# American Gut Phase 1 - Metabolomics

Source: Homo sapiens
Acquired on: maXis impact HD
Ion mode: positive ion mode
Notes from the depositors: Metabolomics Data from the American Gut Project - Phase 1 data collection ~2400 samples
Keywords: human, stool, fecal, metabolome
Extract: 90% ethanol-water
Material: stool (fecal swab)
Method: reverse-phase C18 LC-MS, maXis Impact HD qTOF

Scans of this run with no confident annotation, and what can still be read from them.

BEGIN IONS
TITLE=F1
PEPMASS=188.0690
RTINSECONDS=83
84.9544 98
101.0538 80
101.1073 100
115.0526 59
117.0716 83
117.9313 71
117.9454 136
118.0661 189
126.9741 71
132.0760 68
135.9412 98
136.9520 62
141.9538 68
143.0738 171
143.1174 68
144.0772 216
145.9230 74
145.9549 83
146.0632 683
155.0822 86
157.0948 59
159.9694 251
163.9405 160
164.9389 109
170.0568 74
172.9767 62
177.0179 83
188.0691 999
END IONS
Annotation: Losses from the precursor: H2O to 170.0568, CO2 to 144.0772. By mass alone: 115.0526 C9H7+. Formula: undetermined. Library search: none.

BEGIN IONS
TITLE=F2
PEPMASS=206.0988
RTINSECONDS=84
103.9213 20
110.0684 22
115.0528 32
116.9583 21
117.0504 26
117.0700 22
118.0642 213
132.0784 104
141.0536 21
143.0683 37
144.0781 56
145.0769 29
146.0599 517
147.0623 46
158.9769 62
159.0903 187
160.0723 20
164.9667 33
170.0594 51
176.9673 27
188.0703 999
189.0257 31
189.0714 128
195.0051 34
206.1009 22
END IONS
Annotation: By mass alone: 118.0642 C8H8N+. Formula: undetermined. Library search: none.

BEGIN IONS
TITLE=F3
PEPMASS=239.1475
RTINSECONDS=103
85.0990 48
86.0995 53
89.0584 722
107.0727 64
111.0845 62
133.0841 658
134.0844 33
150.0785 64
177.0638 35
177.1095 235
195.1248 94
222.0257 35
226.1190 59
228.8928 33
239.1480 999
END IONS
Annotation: Likely pentaethylene glycol, OCCOCCOCCOCCOCCO (C10H22O6, [M+H]+). Class: Organooxygen compounds. This scan alone may not settle the call.
Possible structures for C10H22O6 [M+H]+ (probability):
pentaethylene glycol, OCCOCCOCCOCCOCCO: 0.82
other: 0.18
Fragment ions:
89.0584 C4H9O2+ (piece *CCOCCO)
133.0841 C6H13O3+ (piece *CCOCCOCCO)
239.1480 C10H23O6+ precursor

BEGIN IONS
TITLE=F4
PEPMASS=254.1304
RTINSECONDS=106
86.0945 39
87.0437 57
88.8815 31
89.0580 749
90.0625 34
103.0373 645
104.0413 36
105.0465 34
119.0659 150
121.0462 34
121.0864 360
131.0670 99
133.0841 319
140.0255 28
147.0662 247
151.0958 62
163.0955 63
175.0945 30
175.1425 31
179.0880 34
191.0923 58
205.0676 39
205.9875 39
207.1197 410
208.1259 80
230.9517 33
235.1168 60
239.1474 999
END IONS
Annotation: Formula: undetermined. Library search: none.

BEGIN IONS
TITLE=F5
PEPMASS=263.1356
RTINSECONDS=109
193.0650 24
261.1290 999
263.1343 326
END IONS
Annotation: Tentative composition C12H20N2NaO3+. Another ion of the same compound would help confirm this.

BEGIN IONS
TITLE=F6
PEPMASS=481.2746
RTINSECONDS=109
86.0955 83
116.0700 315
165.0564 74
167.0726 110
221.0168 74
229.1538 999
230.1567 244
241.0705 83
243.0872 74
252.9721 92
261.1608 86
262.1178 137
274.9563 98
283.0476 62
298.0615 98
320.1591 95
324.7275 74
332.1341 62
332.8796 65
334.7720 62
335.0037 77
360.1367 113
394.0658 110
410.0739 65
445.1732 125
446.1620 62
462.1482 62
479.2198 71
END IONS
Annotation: By mass alone: 116.0700 C5H10NO2+, 86.0955 C5H12N+. Formula: undetermined. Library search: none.

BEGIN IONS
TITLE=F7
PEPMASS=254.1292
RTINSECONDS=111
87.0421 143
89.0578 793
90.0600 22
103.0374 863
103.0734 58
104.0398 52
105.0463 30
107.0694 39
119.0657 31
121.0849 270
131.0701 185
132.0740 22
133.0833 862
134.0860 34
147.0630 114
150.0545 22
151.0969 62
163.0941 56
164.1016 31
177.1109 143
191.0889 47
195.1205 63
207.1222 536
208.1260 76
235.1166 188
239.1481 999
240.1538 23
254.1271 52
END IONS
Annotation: Formula: undetermined. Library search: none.

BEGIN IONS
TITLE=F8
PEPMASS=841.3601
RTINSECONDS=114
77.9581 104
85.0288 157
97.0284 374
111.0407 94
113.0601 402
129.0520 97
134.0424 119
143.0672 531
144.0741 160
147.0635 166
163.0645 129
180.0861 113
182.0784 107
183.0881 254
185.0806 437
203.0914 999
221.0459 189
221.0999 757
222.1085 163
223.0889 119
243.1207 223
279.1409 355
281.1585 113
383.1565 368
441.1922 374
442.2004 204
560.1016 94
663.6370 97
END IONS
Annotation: Tentative composition C33H61O24+. This scan alone may not settle the call.

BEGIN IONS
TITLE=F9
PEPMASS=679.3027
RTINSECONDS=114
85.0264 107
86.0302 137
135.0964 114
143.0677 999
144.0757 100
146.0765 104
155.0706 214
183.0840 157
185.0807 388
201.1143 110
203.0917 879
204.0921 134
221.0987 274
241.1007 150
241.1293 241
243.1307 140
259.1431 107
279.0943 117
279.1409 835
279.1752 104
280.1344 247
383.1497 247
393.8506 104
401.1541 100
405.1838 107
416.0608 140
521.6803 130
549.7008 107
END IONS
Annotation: Tentative composition C27H51O19+. This scan alone may not settle the call.

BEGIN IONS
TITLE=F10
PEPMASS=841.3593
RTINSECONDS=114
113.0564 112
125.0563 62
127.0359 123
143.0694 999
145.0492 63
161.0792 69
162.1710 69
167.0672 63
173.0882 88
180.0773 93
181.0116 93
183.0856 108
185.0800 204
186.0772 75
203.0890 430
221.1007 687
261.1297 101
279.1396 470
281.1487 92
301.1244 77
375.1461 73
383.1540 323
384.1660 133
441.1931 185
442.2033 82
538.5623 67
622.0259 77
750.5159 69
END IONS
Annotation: C33H61O24+; most likely C33H60O24 as [M+H]+. No structure assigned.
Fragment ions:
143.0694 C7H11O3+
145.0492 C6H9O4+
161.0792 C7H13O4+
181.0116 C8H5O5+
183.0856 C6H15O6+
185.0800 C9H13O4+
203.0890 C9H15O5+
221.1007 C9H17O6+
261.1297 C12H21O6+
301.1244 C14H21O7+
375.1461 C13H27O12+
383.1540 C15H27O11+
441.1931 C18H33O12+

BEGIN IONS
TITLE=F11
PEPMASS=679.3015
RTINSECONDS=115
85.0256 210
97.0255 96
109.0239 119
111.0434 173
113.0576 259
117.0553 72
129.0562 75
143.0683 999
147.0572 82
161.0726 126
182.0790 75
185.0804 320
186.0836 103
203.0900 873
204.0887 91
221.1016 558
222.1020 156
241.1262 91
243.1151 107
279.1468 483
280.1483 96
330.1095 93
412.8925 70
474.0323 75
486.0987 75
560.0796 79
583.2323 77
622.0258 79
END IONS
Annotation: By mass alone: 111.0434 C6H7O2+. Formula: undetermined. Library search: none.

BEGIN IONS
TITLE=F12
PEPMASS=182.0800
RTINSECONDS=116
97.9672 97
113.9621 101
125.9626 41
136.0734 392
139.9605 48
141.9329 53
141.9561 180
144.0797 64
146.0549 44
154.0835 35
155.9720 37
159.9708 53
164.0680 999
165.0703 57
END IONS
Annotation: Composition C9H12NO3+; not identified further. This scan alone may not settle the call.

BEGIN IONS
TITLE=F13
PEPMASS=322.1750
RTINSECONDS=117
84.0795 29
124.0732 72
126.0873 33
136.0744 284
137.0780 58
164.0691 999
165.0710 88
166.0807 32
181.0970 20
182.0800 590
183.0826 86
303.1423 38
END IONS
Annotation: Tentative composition C16H24N3O4+.
Fragment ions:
136.0744 C8H10NO+
164.0691 C9H10NO2+
182.0800 C9H12NO3+

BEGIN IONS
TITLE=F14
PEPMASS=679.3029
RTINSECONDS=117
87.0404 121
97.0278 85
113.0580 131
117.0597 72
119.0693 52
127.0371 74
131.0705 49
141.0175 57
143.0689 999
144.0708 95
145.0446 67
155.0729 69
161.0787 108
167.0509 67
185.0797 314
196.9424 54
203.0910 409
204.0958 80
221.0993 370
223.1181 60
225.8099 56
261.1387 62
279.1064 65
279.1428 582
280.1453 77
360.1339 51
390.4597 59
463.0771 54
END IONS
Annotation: C27H51O19+; most likely C27H50O19 as [M+H]+. No structure assigned.
Fragment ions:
97.0278 C5H5O2+
113.0580 C6H9O2+
119.0693 C5H11O3+
127.0371 C6H7O3+
141.0175 C6H5O4+
143.0689 C7H11O3+
161.0787 C7H13O4+
185.0797 C9H13O4+
221.0993 C9H17O6+
279.1064 C11H19O8+
279.1428 C12H23O7+

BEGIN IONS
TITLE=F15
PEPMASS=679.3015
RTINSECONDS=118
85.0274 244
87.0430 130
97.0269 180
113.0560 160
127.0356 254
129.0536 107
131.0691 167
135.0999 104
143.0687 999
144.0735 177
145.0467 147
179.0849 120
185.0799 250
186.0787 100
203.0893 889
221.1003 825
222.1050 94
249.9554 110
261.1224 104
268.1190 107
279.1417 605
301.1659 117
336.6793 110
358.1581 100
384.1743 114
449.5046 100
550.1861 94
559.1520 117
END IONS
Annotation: C27H51O19+; most likely C27H50O19 as [M+H]+. No structure assigned. This scan alone may not settle the call.
Fragment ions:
85.0274 C4H5O2+
87.0430 C4H7O2+
97.0269 C5H5O2+
129.0536 C6H9O3+
131.0691 C6H11O3+
135.0999 C6H15O3+
143.0687 C7H11O3+
179.0849 C14H11+
185.0799 C9H13O4+
203.0893 C9H15O5+
221.1003 C9H17O6+
279.1417 C12H23O7+
358.1581 C17H26O8+•
